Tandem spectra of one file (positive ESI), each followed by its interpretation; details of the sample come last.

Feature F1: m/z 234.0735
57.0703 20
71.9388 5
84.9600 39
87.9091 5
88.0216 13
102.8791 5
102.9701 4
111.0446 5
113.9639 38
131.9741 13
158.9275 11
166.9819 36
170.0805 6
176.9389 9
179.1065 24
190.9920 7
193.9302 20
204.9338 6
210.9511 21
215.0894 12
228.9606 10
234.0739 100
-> The ion is C10H13NNaO4+. Another ion of the same compound would help confirm this. Much of the strong signal is not assigned to this ion. Observed at 30 s.

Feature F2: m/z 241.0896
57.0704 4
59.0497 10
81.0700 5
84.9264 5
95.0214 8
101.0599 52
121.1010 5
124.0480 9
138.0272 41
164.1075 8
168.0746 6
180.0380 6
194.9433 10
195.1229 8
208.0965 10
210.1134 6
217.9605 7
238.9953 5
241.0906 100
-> No annotation. Observed at 30 s.

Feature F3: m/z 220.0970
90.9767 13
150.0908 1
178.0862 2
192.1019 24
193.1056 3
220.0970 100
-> Best ion formula, uncertain: C12H14NO3+. Observed at 31 s.
Annotated peaks: 220.0970 C12H14NO3+ precursor | 192.1019 C11H14NO2+ (CO lost) | 178.0862 C10H12NO2+ (C2H2O lost)

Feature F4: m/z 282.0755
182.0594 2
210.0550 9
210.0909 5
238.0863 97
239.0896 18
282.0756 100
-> Ion C16H12NO4+, likely [M+H]+ of C16H11NO4; structure open. Observed at 31 s.
Annotated peaks: 282.0756 C16H12NO4+ precursor | 238.0863 C15H12NO2+ (CO2 lost) | 210.0909 C14H12NO+ (C2O3 lost) | 210.0550 C13H8NO2+ (C3H4O2 lost)

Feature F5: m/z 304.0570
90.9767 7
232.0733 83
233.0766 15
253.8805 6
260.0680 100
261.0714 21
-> Best ion formula, uncertain: C16H11NNaO4+. Observed at 32 s.
Annotated peaks: 260.0680 C15H11NNaO2+ (CO2 lost) | 232.0733 C14H11NNaO+ (C2O3 lost)
Candidates for C16H11NO4 [M+Na]+, with the chance of each: 0.06 O=C(O)C(=O)N1c2ccccc2CC(=O)c2ccccc21 (in silico) | 0.04 O=C(O)C(=O)N1c2ccccc2C2OC2c2ccccc21 (in silico) | 0.90 not listed

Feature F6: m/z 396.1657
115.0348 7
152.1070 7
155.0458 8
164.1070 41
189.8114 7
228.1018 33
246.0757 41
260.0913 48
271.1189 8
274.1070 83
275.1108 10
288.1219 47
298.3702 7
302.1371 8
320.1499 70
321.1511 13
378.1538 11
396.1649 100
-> Best ion formula, uncertain: C19H26NO8+. Observed at 33 s.
Annotated peaks: 396.1649 C19H26NO8+ precursor | 378.1538 C19H24NO7+ (H2O lost) | 320.1499 C17H22NO5+ (C2H4O3 lost) | 302.1371 C17H20NO4+ (C2H6O4 lost) | 288.1219 C16H18NO4+ | 274.1070 C15H16NO4+ | 271.1189 C13H19O6+ | 260.0913 C14H14NO4+ | 246.0757 C13H12NO4+ | 228.1018 C14H14NO2+ | 164.1070 C10H14NO+ | 152.1070 C9H14NO+

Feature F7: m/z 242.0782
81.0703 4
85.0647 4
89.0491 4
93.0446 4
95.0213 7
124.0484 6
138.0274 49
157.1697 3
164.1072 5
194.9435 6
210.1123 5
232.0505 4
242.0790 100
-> Best ion formula, uncertain: C9H17KNO4+. Another ion of the same compound would help confirm this. Observed at 33 s.

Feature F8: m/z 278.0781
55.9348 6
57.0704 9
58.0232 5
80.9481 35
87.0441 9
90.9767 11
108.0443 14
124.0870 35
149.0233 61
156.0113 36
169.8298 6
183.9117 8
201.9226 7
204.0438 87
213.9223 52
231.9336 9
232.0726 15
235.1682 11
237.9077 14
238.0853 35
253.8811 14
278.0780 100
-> Losses from the precursor: CH2O2 to 232.0726. Observed at 33 s.

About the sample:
Species: Mus musculus
Mass spectrometer: Q Exactive
Study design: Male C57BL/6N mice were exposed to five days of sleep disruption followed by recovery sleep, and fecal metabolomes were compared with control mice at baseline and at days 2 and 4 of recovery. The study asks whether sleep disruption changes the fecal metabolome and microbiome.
Run type: standard
Material: feces
Method: C18 UHPLC, Q Exactive, positive mode
Strain: C57BL/6N
Title: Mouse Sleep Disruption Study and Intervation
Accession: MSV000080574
